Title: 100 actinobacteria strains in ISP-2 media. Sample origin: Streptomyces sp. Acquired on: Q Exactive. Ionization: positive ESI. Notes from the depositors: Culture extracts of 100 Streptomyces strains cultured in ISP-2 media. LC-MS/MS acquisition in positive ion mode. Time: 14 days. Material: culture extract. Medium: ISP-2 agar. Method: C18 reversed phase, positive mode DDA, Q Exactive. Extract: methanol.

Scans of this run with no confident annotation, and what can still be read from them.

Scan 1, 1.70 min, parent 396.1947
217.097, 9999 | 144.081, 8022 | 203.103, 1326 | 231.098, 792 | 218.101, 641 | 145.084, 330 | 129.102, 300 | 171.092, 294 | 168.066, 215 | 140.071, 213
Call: Candidate ion formulas, none certain: C19H30N3O4S+ 0.33. By mass alone: 144.081 C10H10N+.

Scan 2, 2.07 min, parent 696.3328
696.333, 9999 <C32H47N7NaO9+ precursor> | 568.274, 1306 | 679.306, 1017 <C32H44N6NaO9+ (NH3 lost)> | 651.311, 917 <C31H44N6NaO8+ (CH3NO lost)> | 569.277, 206 | 550.265, 204 | 680.309, 164 | 652.309, 159 | 129.102, 157 <C6H13N2O+> | 425.217, 139 | 471.222, 133 | 526.226, 83 | 453.211, 75 | 110.071, 73 <C5H8N3+> | 522.270, 68 | 487.254, 61 | 136.076, 59 <C8H10NO+> | 229.155, 58 <C11H21N2O3+> | 279.134, 57
Call: [M+Na]+ of C32H47N7O9; a weak lead is CC(N)C(=O)NC(C(=O)N1CCCC1C(=O)NC(Cc1ccc(O)cc1)C(=O)N1CCCC1C(=O)NC(CCC(N)=O)C(=O)O)C(C)C or something close to it. Estimated probability 0.50.
Possible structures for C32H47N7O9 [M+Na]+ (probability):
- CC(N)C(=O)NC(C(=O)N1CCCC1C(=O)NC(Cc1ccc(O)cc1)C(=O)N1CCCC1C(=O)NC(CCC(N)=O)C(=O)O)C(C)C, p=0.43
- CC(=O)NCCCCC(N)C(=O)N1CCCC1C(=O)NC(Cc1ccc(O)cc1)C(=O)N1CCCC1C(=O)NC(CCC(N)=O)C(=O)O (in silico), p=0.05
- none of these, p=0.52

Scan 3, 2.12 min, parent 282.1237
265.097, 9999 <C16H13N2O2+ (NH3 lost)> | 282.124, 1764 <C16H16N3O2+ precursor> | 237.102, 1188 <C15H13N2O+ (CH3NO lost)> | 266.101, 924 | 188.071, 419 <C11H10NO2+ (C5H6N2 lost)>
Call: Ion C16H16N3O2+, likely [M+H]+ of C16H15N3O2; structure open. Estimated probability 0.72.

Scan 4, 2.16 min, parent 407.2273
407.227, 9999 <C18H32N4NaO5+ precursor> | 308.158, 3867 <C13H23N3NaO4+ (C5H9NO lost)> | 263.139, 3535 <C14H19N2O3+> | 129.102, 2761 <C6H13N2O+> | 323.197, 2149 <C17H27N2O4+ (CH5N2NaO lost)> | 353.207, 462 <C18H29N2O5+ (H3N2Na lost)> | 245.113, 462 <C10H17N2O5+> | 371.218, 426 | 120.081, 401 <C8H10N+> | 264.143, 391 | 116.071, 299 <C5H10NO2+> | 110.071, 297 <C5H8N3+> | 210.112, 291 <C11H16NO3+> | 242.186, 280 <C12H24N3O2+> | 136.076, 273 <C8H10NO+> | 341.149, 260 | 324.199, 256 | 309.162, 256 | 187.144, 216 <C9H19N2O2+> | 294.143, 214 <C12H21N3NaO4+> | 211.106, 209 <C8H16N2NaO3+> | 294.181, 201 <C15H24N3O3+> | 233.165, 200 <C14H21N2O+> | 271.201, 180 <C14H27N2O3+> | 197.129, 168 <C10H17N2O2+> | 230.139, 158 <C11H20NO4+> | 197.165, 152 | 215.139, 144 | 196.133, 136 | 164.107, 134 | 245.186, 133 | 156.077, 126 | 166.086, 122 | 102.055, 119 | 389.171, 119 | 244.166, 116
Call: Ion C18H32N4NaO5+, likely [M+Na]+ of C18H32N4O5; structure open. Another ion of the same compound would help confirm this. Estimated probability 0.71.

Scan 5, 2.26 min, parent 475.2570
197.128, 9999 <C10H17N2O2+> | 136.076, 7265 <C8H10NO+> | 261.123, 5312 <C14H17N2O3+> | 279.134, 5151 <C14H19N2O4+> | 169.134, 4965 <C9H17N2O+> | 360.192, 3464 <C19H26N3O4+> | 129.102, 3227 <C6H13N2O+> | 116.071, 3071 <C5H10NO2+> | 187.071, 2995 <C7H11N2O4+> | 233.129, 2878 <C13H17N2O2+> | 475.257, 2539 <C24H35N4O6+ precursor> | 376.187, 2372 <C19H26N3O5+ (C5H9NO lost)> | 110.071, 2060 <C5H8N3+> | 292.140, 1354 <C15H20N2O4+•> | 215.139, 1284 <C10H19N2O3+> | 283.176, 1244 <C13H23N4O3+> | 201.123, 1239 <C9H17N2O3+> | 214.119, 1100 <C9H16N3O3+> | 217.119, 1066 <C9H17N2O4+> | 159.077, 1040 <C6H11N2O3+> | 157.097, 955 <C7H13N2O2+> | 132.102, 928 <C6H14NO2+> | 229.119, 854 <C10H17N2O4+> | 229.155, 801 <C11H21N2O3+> | 263.139, 751 <C14H19N2O3+> | 243.134, 745 <C11H19N2O4+> | 120.081, 729 <C8H10N+> | 311.172, 670 <C14H23N4O4+> | 166.086, 632 <C9H12NO2+> | 213.123, 609 <C10H17N2O3+> | 231.097, 609 <C9H15N2O5+> | 198.132, 556 | 343.161, 550 <C14H23N4O6+> | 361.194, 547 | 315.166, 544 <C13H23N4O5+> | 247.129, 510 <C10H19N2O5+>
Call: Ion C24H35N4O6+, likely [M+H]+ of C24H34N4O6; structure open. A better scan would help confirm this. Estimated probability 0.80.
Possible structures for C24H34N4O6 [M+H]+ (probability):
- CC(C)C(N)C(=O)N1CCCC1C(=O)NC(Cc1ccc(O)cc1)C(=O)N1CCCC1C(=O)O (in silico), p=0.16
- none of these, p=0.84

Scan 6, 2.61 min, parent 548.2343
389.145, 9999 <C18H21N4O6+> | 371.135, 7997 | 229.118, 7665 <C10H17N2O4+> | 263.139, 6742 <C14H19N2O3+> | 201.123, 6616 <C9H17N2O3+> | 435.151, 4970 <C19H23N4O8+> | 417.141, 4577 <C19H21N4O7+> | 120.081, 4235 <C8H10N+> | 183.113, 4174 <C9H15N2O2+> | 484.219, 4067 <C24H30N5O6+ (CH2O2 + H2O lost)> | 129.102, 3459 <C6H13N2O+> | 548.235, 3398 <C25H34N5O9+ precursor> | 116.071, 2489 <C5H10NO2+> | 279.134, 2409 <C14H19N2O4+> | 502.230, 2182 <C24H32N5O7+ (CH2O2 lost)> | 166.086, 1925 <C9H12NO2+> | 320.124, 1870 <C15H18N3O5+> | 159.092, 1866 <C10H11N2+> | 274.119, 1741 <C14H16N3O3+> | 229.154, 1611 <C11H21N2O3+> | 205.097, 1405 <C11H13N2O2+> | 415.230, 1308 | 188.143, 1254 <C13H18N+> | 390.147, 1146 | 485.224, 1094 | 110.071, 1001 <C5H8N3+> | 372.137, 937 | 102.055, 907 <C4H8NO2+> | 213.123, 865 <C10H17N2O3+> | 283.177, 858 <C13H23N4O3+> | 302.114, 846 <C15H16N3O4+> | 331.165, 820 <C18H23N2O4+> | 223.108, 807 <C11H15N2O3+> | 399.129, 766 <C19H19N4O6+> | 157.134, 762 <C8H17N2O+> | 188.070, 733 <C11H10NO2+>
Call: Ion C25H34N5O9+, likely [M+H]+ of C25H33N5O9; structure open. Estimated probability 0.73.

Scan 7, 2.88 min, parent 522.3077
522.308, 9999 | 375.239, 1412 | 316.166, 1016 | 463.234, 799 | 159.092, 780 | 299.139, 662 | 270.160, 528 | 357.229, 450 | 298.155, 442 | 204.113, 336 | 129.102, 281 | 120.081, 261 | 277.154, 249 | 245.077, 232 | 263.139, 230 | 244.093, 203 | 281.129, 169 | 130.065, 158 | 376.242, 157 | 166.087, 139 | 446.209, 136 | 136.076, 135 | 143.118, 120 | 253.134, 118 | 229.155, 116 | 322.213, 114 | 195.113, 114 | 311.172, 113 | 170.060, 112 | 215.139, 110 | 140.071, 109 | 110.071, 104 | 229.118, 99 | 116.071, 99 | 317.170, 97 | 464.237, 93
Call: Precursor loses C3H9N to 463.234. By mass alone: 159.092 C10H11N2+, 143.118 C7H15N2O+, 140.071 C7H10NO2+, 136.076 C8H10NO+, 130.065 C9H8N+, 129.102 C6H13N2O+, 120.081 C8H10N+, 116.071 C5H10NO2+, 110.071 C5H8N3+. Commonly read as 159.092 (tryptophan immonium), 120.081 (phenylalanine immonium), though other structures fit.

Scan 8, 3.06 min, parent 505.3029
229.155, 9999 <C11H21N2O3+> | 249.160, 1058 <C14H21N2O2+> | 263.139, 1005 <C14H19N2O3+> | 230.158, 665 | 136.076, 518 <C8H10NO+> | 264.143, 311 | 214.155, 276 | 183.149, 270
Call: [M+H]+ of C26H40N4O6; a weak lead is CCC(C)C(NC(=O)C1CCCN1C(=O)C(NC(=O)C(N)Cc1ccc(O)cc1)C(C)CC)C(=O)O or something close to it. Estimated probability 0.51.

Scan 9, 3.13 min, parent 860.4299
860.428, 9999 <C41H59N9NaO10+ precursor> | 843.402, 6415 <C41H56N8NaO10+ (NH3 lost)> | 844.405, 1465 | 746.386, 1452 | 771.415, 748 | 129.102, 352 <C6H13N2O+> | 603.327, 258 | 263.139, 238 | 849.845, 234 | 337.912, 206 | 227.103, 204 | 629.272, 199 | 240.185, 180 | 326.207, 179 | 749.176, 177 | 183.149, 177 | 229.155, 173 | 203.102, 170 | 478.081, 169 | 133.858, 167 | 592.828, 164 | 186.885, 163 | 413.184, 158 | 193.919, 155 | 406.104, 155 | 331.691, 148 | 179.804, 142
Call: Ion C41H59N9NaO10+, likely [M+Na]+ of C41H59N9O10; structure open. Class: Peptidomimetics. Another ion of the same compound would help confirm this. Estimated probability 0.88.

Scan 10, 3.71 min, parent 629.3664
211.144, 9999 <C11H19N2O2+> | 328.223, 8617 <C16H30N3O4+> | 183.149, 6606 <C10H19N2O+> | 155.082, 2600 <C7H11N2O2+> | 127.087, 1528 <C6H11N2O+> | 231.171, 1300 <C11H23N2O3+> | 484.292, 1235 <C26H38N5O4+> | 120.081, 1218 <C8H10N+> | 302.150, 1137 <C16H20N3O3+> | 284.139, 1083 <C16H18N3O2+> | 399.203, 948 <C21H27N4O4+> | 245.129, 829 <C14H17N2O2+> | 512.288, 770 <C27H38N5O5+> | 371.208, 760 | 133.086, 756 | 329.227, 729 | 217.134, 693 <C13H17N2O+> | 475.292, 643 <C25H39N4O5+> | 274.155, 623 <C15H20N3O2+> | 370.212, 621 <C21H28N3O3+> | 212.147, 531 | 229.155, 476 <C11H21N2O3+> | 184.153, 378 | 310.213, 347 | 358.212, 334 | 268.166, 305
Call: [M+H]+ of C32H48N6O7; a weak lead is CCC(C)C(NC(=O)C1CCCN1C(=O)C(Cc1ccccc1)NC(=O)C1CCCN1C(=O)CN)C(=O)NC(C(=O)O)C(C)C or something close to it. Class: Polypeptides. Estimated probability 0.52.
Possible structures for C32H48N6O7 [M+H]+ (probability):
- CCC(C)C(NC(=O)C1CCCN1C(=O)C(Cc1ccccc1)NC(=O)C1CCCN1C(=O)CN)C(=O)NC(C(=O)O)C(C)C, p=0.42
- CC(C)CC(NC(=O)C1CCCN1C(=O)C(Cc1ccccc1)NC(=O)C1CCCN1C(=O)CN)C(=O)NC(C(=O)O)C(C)C (in silico), p=0.07
- none of these, p=0.51

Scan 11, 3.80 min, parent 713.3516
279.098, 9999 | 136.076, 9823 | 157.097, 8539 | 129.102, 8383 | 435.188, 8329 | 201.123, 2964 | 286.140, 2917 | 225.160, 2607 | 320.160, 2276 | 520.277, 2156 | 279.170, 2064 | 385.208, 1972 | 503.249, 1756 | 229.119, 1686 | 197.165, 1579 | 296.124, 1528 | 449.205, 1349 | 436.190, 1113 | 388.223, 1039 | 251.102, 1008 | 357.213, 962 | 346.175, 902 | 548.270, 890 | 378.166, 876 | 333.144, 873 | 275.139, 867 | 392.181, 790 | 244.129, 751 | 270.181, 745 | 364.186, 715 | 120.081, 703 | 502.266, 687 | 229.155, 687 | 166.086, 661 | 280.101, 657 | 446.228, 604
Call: By mass alone: 157.097 C7H13N2O2+, 136.076 C8H10NO+, 129.102 C6H13N2O+, 120.081 C8H10N+. Commonly read as 136.076 (tyrosine immonium), though other structures fit.

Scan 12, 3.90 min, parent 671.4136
473.276, 9999 <C25H37N4O5+> | 474.279, 1573 | 376.223, 1388 <C20H30N3O4+> | 360.192, 695 <C19H26N3O4+> | 245.129, 599 <C14H17N2O2+> | 279.170, 531 <C15H23N2O3+> | 120.081, 485 <C8H10N+> | 342.181, 436 <C19H24N3O3+> | 126.055, 303 | 217.134, 297 | 195.113, 284 | 199.144, 254
Call: [M+H]+ of C35H54N6O7; a weak lead is CC(C)CC(NC(=O)C(Cc1ccccc1)NC(=O)C1CCCN1C(=O)C1CCCN1C(=O)C(NC(=O)C(N)C(C)C)C(C)C)C(=O)O or something close to it. Class: Polypeptides. Estimated probability 0.58.
Possible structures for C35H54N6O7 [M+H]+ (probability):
- CC(C)CC(NC(=O)C(Cc1ccccc1)NC(=O)C1CCCN1C(=O)C1CCCN1C(=O)C(NC(=O)C(N)C(C)C)C(C)C)C(=O)O, p=0.58
- CCC(C)C(NC(=O)C(Cc1ccccc1)NC(=O)C1CCCN1C(=O)C1CCCN1C(=O)C(NC(=O)C(N)C(C)C)C(C)C)C(=O)O (in silico), p=0.05
- none of these, p=0.37

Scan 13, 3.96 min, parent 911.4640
911.464, 9999 <C46H64N8NaO10+ precursor> | 798.380, 1583 | 799.380, 338 | 405.212, 137 | 701.330, 121 | 215.140, 115 | 649.330, 86 | 623.794, 85 | 164.214, 81 | 149.967, 76 <C2NO7+> | 356.146, 75 | 541.264, 75 | 644.861, 75 | 317.987, 74 | 197.129, 74 <C10H17N2O2+> | 254.935, 74 | 337.374, 73 | 120.955, 73 | 340.032, 72 | 223.954, 69 | 220.816, 68 | 153.868, 62
Call: [M+Na]+ of C46H64N8O10; a weak lead is CCC(C)C(NC(=O)C1CCCN1C(=O)CNC(=O)C1CCCN1C(=O)C(Cc1ccccc1)NC(=O)C1CCCN1C(=O)C(Cc1ccc(O)cc1)NC(=O)C(N)C(C)C)C(=O)O or something close to it. Class: Carboxylic acids and derivatives. Another ion of the same compound would help confirm this. Estimated probability 0.50.

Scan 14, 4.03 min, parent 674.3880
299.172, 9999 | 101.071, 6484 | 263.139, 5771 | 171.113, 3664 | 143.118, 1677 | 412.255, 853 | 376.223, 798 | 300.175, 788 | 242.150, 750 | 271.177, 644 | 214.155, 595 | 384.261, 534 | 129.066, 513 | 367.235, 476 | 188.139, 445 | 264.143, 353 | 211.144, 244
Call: By mass alone: 143.118 C7H15N2O+, 129.066 C5H9N2O2+, 101.071 C4H9N2O+.

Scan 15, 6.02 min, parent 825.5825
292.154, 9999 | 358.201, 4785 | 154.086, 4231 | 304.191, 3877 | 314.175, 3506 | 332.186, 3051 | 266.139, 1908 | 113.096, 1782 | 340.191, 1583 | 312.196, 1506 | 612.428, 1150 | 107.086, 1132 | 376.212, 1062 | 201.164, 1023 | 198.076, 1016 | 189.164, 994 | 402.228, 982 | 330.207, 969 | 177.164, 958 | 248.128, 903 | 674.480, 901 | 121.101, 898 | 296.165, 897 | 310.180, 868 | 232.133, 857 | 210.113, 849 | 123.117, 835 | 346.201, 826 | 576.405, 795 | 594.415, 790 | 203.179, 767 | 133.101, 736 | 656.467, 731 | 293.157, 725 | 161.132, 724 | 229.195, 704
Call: By mass alone: 161.132 C12H17+, 154.086 C8H12NO2+, 133.101 C10H13+, 123.117 C9H15+, 121.101 C9H13+, 107.086 C8H11+.

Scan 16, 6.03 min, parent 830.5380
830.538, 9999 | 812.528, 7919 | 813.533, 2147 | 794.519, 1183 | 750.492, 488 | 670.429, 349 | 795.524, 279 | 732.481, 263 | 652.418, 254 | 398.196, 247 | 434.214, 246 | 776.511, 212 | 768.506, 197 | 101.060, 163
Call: Precursor loses H2O to 812.528, 2 H2O to 794.519.

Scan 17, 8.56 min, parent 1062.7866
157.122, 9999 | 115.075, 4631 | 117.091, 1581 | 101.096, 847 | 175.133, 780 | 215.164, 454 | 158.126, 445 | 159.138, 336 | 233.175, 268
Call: By mass alone: 157.122 C9H17O2+, 117.091 C6H13O2+, 115.075 C6H11O2+, 101.096 C6H13O+.
